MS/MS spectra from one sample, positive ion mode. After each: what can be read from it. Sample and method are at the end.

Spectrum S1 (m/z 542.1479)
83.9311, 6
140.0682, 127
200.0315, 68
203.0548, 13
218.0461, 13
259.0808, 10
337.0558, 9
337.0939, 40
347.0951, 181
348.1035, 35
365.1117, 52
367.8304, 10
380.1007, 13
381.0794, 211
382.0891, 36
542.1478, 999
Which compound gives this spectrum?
Ion C21H29NNaO14+, likely [M+Na]+ of C21H29NO14; structure open. tR 1.8 min.
Fragment ions: 140.0682 C5H11NNaO2+; 200.0315 C9H7NNaO3+; 203.0548 C8H11O6+; 259.0808 C11H15O7+; 337.0558 C15H13O9+; 337.0939 C19H15NO5+•; 347.0951 C12H20NaO10+; 365.1117 C17H19NO8+•; 381.0794 C15H18NaO10+; 542.1478 C21H29NNaO14+ precursor

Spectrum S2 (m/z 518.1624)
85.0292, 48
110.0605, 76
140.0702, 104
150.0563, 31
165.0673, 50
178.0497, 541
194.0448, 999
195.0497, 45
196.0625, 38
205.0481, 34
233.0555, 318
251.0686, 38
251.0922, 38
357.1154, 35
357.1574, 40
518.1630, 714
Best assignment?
Best ion formula, uncertain: C23H29NNaO11+. Another ion of the same compound would help confirm this. tR 1.8 min.
Fragment ions: 85.0292 C4H5O2+; 110.0605 C6H8NO+; 140.0702 C7H10NO2+; 178.0497 C9H8NO3+; 194.0448 C9H8NO4+; 518.1630 C23H29NNaO11+ precursor

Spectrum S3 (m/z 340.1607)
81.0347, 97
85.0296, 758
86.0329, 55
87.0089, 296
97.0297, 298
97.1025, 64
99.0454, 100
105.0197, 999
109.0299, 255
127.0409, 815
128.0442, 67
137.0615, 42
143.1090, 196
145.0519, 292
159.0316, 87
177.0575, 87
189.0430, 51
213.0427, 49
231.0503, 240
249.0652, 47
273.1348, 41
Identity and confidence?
Ion formula C13H26NO9+; adduct and structure open. A better scan would help confirm this. tR 1.9 min.

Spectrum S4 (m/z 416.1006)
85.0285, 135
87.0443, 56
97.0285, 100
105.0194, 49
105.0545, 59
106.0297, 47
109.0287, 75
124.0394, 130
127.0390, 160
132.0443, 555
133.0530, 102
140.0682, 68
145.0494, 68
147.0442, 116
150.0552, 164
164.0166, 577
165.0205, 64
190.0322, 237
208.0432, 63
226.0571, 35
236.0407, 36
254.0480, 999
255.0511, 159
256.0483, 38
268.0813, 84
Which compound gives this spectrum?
Neutral losses: C6H10O5 to 254.0480. Small ions: 127.0390 C6H7O3+, 124.0394 C6H6NO2+, 109.0287 C6H5O2+, 105.0545 C4H9O3+, 97.0285 C5H5O2+, 87.0443 C4H7O2+, 85.0285 C4H5O2+. No formula scored well. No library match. tR 1.9 min.

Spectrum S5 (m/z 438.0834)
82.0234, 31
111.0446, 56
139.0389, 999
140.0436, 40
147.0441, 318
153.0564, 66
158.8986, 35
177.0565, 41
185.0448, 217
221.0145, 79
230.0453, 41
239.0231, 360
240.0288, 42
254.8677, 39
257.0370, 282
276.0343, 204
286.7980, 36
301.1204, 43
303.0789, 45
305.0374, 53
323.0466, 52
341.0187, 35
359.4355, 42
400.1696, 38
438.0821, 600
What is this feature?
Small ions: 139.0389 C7H7O3+, 111.0446 C6H7O2+. No formula scored well. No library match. tR 1.9 min.

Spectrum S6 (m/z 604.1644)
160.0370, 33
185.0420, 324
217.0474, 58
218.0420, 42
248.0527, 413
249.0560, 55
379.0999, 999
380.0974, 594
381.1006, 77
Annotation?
Ion C26H31NNaO14+, likely [M+Na]+ of C26H31NO14; structure open. tR 1.9 min.
Fragment ions: 185.0420 C6H10NaO5+; 217.0474 C10H10NaO4+; 218.0420 C9H9NNaO4+; 248.0527 C10H11NNaO5+; 379.0999 C16H20NaO9+; 380.0974 C17H18NO9+

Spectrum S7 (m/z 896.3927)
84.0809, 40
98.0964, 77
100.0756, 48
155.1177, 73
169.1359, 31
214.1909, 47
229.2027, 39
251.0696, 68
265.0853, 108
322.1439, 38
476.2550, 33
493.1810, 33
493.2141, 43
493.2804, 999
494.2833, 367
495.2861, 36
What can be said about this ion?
Small ions: 155.1177 C8H15N2O+, 98.0964 C6H12N+. No formula scored well. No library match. tR 2.0 min.

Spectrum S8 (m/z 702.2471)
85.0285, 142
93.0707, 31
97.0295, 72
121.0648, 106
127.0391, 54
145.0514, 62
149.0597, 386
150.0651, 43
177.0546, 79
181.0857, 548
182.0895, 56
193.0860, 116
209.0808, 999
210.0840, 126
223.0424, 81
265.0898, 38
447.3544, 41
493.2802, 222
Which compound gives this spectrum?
Small ions: 127.0391 C6H7O3+, 121.0648 C8H9O+, 85.0285 C4H5O2+. No formula scored well. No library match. tR 2.1 min.

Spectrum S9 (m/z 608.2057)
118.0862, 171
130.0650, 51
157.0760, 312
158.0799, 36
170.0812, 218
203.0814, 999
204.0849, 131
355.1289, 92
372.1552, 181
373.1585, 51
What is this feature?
Small ions: 170.0812 C8H12NO3+, 157.0760 C10H9N2+, 130.0650 C9H8N+, 118.0862 C5H12NO2+. Formula candidates: C31H34N3O8S+ (91% of fragment height). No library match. tR 2.2 min.

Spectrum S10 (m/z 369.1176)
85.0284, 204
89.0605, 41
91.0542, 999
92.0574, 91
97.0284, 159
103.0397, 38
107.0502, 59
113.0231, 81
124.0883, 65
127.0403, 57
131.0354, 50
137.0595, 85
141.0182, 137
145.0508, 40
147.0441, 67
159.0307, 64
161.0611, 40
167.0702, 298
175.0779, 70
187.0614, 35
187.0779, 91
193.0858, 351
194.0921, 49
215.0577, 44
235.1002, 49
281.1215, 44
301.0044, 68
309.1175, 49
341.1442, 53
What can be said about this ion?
Ion C17H21O9+, likely [M+H]+ of C17H20O9; structure open. tR 2.3 min.
Fragment ions: 85.0284 C4H5O2+; 89.0605 C4H9O2+; 91.0542 C7H7+; 97.0284 C5H5O2+; 113.0231 C5H5O3+; 137.0595 C8H9O2+; 141.0182 C6H5O4+; 147.0441 C9H7O2+; 167.0702 C9H11O3+; 193.0858 C11H13O3+

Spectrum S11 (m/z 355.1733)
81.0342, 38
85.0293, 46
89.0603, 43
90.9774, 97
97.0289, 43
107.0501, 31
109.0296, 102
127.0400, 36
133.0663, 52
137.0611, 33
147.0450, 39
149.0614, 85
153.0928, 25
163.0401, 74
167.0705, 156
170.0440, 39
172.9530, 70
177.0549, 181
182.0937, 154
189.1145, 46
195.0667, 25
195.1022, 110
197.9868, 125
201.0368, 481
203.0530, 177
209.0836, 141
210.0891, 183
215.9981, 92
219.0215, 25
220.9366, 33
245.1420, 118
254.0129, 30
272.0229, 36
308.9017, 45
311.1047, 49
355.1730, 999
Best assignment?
Ion C16H28NaO7+, likely [M+Na]+ of C16H28O7; structure open. A better scan would help confirm this. tR 2.3 min.
Fragment ions: 81.0342 C5H5O+; 85.0293 C4H5O2+; 89.0603 C4H9O2+; 97.0289 C5H5O2+; 107.0501 C7H7O+; 127.0400 C6H7O3+; 147.0450 C9H7O2+; 167.0705 C9H11O3+; 177.0549 C10H9O3+; 182.0937 C10H14O3+•; 195.1022 C11H15O3+; 201.0368 C6H10NaO6+; 203.0530 C6H12NaO6+; 355.1730 C16H28NaO7+ precursor

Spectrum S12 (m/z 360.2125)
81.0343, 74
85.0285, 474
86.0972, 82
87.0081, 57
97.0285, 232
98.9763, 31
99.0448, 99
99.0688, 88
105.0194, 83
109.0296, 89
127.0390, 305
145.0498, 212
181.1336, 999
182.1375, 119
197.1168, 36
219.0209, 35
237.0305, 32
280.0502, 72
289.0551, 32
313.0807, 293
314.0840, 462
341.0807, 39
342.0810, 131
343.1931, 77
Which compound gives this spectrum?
Best ion formula, uncertain: C16H30N3O6+. tR 2.3 min.
Fragment ions: 81.0343 C5H5O+; 85.0285 C4H5O2+; 86.0972 C5H12N+; 87.0081 C3H3O3+; 97.0285 C5H5O2+; 99.0448 C5H7O2+; 127.0390 C6H7O3+; 145.0498 C6H9O4+; 181.1336 C10H17N2O+

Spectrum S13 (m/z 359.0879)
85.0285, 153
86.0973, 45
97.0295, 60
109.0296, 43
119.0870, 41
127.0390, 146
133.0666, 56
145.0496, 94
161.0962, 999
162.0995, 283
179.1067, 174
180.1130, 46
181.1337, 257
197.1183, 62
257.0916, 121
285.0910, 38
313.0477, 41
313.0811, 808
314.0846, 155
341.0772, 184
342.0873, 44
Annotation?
Neutral losses: H2O to 341.0772. Small ions: 145.0496 C6H9O4+, 127.0390 C6H7O3+, 85.0285 C4H5O2+. No formula scored well. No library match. tR 2.3 min.

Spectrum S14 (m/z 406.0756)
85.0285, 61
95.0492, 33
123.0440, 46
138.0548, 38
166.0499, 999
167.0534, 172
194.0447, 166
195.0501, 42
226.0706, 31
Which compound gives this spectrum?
Ion C16H17NNaO10+, likely [M+Na]+ of C16H17NO10; structure open. Another ion of the same compound would help confirm this. tR 2.3 min.
Fragment ions: 85.0285 C4H5O2+; 123.0440 C7H7O2+; 166.0499 C8H8NO3+; 194.0447 C9H8NO4+

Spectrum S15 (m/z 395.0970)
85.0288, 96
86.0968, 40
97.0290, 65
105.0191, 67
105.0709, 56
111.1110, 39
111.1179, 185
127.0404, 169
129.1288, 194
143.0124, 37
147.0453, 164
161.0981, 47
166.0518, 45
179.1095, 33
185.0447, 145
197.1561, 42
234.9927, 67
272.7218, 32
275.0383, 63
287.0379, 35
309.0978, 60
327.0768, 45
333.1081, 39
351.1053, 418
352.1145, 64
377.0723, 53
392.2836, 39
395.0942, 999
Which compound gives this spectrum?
Small ions: 97.0290 C5H5O2+, 86.0968 C5H12N+, 85.0288 C4H5O2+. No formula scored well. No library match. tR 2.4 min.

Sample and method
Sample origin: Zea mays with Bacillus subtilis
Mass spectrometer: Q-Exactive
Preparation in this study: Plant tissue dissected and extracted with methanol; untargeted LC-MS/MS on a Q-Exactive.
Extract: methanol
Treatment: Bacillus subtilis inoculation
Material: corn plant tissue
Data set: Corn-Bacillus Interaction V
Accession: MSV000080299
